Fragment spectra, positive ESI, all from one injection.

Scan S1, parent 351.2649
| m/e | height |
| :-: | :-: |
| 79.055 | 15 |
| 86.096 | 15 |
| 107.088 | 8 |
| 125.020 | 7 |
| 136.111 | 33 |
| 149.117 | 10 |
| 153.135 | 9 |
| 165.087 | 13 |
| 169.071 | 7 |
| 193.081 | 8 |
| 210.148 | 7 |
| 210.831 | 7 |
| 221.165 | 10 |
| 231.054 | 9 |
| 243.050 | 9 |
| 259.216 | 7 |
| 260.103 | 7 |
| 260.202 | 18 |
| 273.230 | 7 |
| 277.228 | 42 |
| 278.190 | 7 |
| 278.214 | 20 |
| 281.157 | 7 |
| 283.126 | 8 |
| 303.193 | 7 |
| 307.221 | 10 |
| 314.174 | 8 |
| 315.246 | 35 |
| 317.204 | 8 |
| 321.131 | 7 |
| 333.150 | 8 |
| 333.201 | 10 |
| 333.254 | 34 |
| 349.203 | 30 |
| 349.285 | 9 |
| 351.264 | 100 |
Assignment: Tentative composition C20H35N2O3+. RT 4.2 min.

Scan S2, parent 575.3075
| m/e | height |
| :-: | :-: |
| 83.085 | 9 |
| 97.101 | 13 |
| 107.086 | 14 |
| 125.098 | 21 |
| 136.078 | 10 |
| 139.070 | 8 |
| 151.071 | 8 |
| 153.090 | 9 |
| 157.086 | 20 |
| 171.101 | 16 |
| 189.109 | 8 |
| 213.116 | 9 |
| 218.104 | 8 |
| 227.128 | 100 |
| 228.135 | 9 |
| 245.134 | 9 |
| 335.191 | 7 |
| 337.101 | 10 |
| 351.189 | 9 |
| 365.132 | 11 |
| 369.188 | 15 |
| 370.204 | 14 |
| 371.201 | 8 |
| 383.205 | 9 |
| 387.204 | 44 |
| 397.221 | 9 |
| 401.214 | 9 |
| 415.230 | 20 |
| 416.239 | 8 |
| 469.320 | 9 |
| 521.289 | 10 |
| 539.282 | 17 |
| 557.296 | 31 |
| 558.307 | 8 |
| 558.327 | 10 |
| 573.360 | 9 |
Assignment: Tentative composition C28H47O12+. (p = 0.59). RT 4.2 min.
Annotated peaks: 557.296 C28H45O11+ (loss of H2O); 397.221 C21H33O7+; 383.205 C20H31O7+; 227.128 C12H19O4+; 171.101 C9H15O3+; 157.086 C8H13O3+; 153.090 C9H13O2+; 107.086 C8H11+; 97.101 C7H13+; 83.085 C6H11+

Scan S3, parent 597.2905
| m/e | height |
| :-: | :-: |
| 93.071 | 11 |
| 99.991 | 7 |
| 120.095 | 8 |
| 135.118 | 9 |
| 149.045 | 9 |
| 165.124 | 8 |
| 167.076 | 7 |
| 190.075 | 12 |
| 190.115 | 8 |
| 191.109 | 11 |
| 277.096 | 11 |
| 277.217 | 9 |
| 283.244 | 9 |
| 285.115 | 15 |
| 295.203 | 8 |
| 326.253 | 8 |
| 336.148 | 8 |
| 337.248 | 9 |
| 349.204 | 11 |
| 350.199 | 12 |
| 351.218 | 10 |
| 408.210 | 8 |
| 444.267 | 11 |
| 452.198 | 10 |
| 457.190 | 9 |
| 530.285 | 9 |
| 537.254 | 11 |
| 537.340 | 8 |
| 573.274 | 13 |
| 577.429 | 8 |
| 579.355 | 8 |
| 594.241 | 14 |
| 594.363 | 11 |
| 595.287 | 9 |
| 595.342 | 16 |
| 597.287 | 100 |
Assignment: Tentative composition C28H46NaO12+. This ion alone may not settle the call. RT 4.2 min.

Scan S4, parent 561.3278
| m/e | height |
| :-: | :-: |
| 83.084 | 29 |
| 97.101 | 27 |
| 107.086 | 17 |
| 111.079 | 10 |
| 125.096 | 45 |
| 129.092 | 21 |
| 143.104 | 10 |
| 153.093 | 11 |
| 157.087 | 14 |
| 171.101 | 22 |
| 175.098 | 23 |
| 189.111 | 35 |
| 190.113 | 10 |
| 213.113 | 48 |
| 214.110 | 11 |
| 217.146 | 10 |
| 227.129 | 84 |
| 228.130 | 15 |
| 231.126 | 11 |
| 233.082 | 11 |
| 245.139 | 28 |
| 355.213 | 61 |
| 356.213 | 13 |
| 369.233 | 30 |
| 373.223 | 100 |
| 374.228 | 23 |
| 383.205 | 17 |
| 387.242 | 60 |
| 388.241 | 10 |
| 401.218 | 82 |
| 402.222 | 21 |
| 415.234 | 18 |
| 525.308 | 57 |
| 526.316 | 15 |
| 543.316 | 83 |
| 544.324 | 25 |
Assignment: Ion formula C28H49O11+; adduct and structure open. RT 4.2 min.

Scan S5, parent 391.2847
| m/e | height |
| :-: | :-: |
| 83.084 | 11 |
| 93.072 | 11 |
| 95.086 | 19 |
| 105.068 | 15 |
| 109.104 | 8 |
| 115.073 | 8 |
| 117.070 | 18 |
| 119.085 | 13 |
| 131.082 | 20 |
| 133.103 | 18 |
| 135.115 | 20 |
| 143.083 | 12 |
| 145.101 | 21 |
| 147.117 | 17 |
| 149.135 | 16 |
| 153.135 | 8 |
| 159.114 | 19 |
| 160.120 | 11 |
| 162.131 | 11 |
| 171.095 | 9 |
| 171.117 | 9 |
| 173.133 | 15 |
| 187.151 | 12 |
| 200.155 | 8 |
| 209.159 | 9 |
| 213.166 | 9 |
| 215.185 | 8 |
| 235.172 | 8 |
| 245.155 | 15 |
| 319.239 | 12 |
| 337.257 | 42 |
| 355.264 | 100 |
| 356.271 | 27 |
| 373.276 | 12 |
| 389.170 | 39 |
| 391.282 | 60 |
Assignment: Ion formula C24H39O4+; adduct and structure open. RT 4.2 min.

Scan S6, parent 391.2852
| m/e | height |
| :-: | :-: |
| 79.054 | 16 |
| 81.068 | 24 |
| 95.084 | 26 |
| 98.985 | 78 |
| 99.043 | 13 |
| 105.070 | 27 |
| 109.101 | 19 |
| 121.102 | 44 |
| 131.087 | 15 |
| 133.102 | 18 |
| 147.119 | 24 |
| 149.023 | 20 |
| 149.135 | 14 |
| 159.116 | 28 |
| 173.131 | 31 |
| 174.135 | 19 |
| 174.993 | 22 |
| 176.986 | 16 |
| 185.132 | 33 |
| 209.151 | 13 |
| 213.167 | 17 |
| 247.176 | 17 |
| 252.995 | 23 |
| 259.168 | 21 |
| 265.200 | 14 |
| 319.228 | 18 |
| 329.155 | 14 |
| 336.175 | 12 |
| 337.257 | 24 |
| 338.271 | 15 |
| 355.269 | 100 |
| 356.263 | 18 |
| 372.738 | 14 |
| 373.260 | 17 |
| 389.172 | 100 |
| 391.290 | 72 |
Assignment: Low-mass fragments fit 174.135 C6H16N5O+, 109.101 C8H13+, 79.054 C6H7+. No confident formula. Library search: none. RT 4.3 min.

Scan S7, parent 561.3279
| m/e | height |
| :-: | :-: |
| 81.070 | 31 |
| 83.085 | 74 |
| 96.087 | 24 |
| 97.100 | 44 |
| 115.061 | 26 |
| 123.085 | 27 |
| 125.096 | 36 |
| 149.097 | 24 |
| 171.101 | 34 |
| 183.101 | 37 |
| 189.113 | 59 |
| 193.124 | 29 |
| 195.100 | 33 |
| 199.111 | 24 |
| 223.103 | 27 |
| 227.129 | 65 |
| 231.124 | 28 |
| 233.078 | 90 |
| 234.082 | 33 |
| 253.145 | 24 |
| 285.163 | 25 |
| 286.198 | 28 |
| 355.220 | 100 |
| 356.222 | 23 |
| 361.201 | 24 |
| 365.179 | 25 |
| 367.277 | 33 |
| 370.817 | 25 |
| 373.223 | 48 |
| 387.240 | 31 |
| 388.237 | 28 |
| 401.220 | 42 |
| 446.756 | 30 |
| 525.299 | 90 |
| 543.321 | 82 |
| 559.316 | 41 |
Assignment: Ion formula C28H49O11+; adduct and structure open. A better scan would help confirm this. RT 4.3 min.

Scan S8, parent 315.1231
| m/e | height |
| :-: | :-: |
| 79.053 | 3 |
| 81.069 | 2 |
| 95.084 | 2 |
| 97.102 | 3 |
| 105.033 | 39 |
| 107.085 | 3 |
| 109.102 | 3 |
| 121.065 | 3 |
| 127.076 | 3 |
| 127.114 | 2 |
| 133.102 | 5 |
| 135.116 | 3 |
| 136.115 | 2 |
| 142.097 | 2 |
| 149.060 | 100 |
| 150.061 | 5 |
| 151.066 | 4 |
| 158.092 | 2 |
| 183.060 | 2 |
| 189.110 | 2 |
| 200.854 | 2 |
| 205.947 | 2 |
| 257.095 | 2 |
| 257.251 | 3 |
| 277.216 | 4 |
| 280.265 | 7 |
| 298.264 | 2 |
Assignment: [M+H]+ of C18H18O5; a weak lead is Diethylene glycol dibenzoate, O=C(OCCOCCOC(=O)c1ccccc1)c1ccccc1 or something close to it. A better scan would help confirm this. (p = 0.69). RT 4.3 min.
Annotated peaks: 149.060 C9H9O2+; 105.033 C7H5O+
Possible structures for C18H18O5 [M+H]+ (probability): Diethylene glycol dibenzoate, O=C(OCCOCCOC(=O)c1ccccc1)c1ccccc1: 46%; other: 54%

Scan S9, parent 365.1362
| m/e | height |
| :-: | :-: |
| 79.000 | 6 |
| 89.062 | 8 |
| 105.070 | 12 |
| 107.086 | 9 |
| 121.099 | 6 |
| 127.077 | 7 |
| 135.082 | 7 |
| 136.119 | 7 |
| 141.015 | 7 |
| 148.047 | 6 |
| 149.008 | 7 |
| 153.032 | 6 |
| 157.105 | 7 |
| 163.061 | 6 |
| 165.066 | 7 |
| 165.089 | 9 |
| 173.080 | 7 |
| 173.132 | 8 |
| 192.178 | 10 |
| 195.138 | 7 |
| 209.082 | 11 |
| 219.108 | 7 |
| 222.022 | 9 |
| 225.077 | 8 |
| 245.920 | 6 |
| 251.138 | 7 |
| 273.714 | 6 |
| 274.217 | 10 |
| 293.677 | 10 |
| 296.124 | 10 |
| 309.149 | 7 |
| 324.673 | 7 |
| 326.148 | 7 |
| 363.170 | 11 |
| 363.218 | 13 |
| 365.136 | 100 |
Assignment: Tentative composition C20H22NaO5+. A better scan would help confirm this. RT 4.3 min.

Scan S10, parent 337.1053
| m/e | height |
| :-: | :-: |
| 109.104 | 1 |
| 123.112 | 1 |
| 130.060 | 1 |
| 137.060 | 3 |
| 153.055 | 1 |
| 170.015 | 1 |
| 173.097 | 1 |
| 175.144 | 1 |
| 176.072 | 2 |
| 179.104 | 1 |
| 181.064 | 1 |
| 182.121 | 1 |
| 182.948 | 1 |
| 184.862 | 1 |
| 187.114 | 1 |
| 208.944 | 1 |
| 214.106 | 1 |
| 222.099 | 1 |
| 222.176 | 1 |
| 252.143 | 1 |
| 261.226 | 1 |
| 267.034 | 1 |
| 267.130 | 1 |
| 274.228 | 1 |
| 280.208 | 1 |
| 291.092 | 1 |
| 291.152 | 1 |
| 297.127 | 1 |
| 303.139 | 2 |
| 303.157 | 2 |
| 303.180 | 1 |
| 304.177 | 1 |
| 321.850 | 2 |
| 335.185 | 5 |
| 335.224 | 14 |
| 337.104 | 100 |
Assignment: Tentative composition C18H18NaO5+. This ion alone may not settle the call. RT 4.3 min.

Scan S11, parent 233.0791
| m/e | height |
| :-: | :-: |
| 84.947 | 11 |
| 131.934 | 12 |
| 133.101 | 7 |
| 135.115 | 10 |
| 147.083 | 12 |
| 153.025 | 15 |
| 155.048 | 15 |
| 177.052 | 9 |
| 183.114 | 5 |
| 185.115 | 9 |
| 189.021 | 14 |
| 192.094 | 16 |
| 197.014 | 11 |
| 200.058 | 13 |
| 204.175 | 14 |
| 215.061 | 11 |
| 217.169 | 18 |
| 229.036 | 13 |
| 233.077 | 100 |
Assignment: Tentative composition C11H14NaO4+. A better scan would help confirm this. Some main peaks are unassigned, so the spectrum may be mixed. RT 4.3 min.

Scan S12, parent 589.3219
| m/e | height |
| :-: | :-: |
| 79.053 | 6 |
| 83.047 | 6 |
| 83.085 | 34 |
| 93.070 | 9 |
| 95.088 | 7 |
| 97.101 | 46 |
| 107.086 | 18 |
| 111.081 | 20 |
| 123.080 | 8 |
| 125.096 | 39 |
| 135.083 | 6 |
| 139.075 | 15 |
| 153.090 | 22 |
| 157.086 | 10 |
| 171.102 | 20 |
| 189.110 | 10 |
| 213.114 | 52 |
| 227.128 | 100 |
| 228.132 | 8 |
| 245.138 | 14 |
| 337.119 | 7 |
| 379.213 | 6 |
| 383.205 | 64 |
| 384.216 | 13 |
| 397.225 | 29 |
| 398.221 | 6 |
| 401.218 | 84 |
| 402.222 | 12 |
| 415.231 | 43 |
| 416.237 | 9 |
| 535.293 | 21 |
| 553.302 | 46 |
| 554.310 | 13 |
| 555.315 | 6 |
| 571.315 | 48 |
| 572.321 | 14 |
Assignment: Tentative composition C29H49O12+. RT 4.3 min.
Annotated peaks: 415.231 C21H35O8+; 401.218 C20H33O8+; 383.205 C20H31O7+; 245.138 C12H21O5+; 227.128 C12H19O4+; 171.102 C9H15O3+; 157.086 C8H13O3+; 153.090 C9H13O2+; 139.075 C8H11O2+; 125.096 C8H13O+; 123.080 C8H11O+; 111.081 C7H11O+; 107.086 C8H11+; 97.101 C7H13+; 93.070 C7H9+; 83.085 C6H11+; 79.053 C6H7+

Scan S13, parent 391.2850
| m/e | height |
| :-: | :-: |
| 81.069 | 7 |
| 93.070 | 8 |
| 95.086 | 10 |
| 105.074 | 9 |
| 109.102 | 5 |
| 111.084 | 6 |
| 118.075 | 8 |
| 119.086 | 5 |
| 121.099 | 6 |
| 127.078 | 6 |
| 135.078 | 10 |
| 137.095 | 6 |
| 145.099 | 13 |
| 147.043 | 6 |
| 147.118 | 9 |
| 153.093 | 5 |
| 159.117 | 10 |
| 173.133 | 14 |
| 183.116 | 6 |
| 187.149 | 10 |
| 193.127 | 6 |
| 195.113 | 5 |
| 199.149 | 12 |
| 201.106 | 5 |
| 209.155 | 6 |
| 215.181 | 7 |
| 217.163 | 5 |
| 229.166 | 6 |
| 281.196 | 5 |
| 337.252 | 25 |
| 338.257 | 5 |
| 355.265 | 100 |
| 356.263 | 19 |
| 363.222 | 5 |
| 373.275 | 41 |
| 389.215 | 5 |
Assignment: Ion C24H39O4+, likely [M+H]+ of C24H38O4; structure open. RT 4.3 min.

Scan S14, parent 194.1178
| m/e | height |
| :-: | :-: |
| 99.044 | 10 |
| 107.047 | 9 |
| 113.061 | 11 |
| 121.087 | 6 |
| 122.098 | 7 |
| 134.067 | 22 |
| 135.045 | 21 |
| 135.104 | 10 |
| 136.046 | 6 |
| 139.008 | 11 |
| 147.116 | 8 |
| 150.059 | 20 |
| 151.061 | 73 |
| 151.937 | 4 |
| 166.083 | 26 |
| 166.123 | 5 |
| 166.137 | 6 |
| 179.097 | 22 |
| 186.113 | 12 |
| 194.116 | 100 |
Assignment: Ion C11H16NO2+, likely [M+H]+ of C11H15NO2; structure open. Some main peaks are unassigned, so the spectrum may be mixed. RT 4.3 min.

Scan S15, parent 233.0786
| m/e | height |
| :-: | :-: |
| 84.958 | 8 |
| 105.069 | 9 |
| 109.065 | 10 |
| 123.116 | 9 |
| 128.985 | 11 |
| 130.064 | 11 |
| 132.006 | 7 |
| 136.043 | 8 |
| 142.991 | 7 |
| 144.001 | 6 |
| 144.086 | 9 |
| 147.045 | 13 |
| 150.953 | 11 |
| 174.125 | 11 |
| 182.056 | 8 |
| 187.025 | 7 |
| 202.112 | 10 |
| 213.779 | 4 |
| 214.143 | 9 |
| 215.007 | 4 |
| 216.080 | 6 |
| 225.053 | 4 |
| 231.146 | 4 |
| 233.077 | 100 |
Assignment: Tentative composition C11H14NaO4+. A better scan would help confirm this. RT 4.4 min.

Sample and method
Species: Homo sapiens
MS platform: maXis
Extract: ethanol extraction
Recent antibiotic use: <1 month
Material: stool
Project: CMI - UVA Fecal Metabolomics 10.11.2018
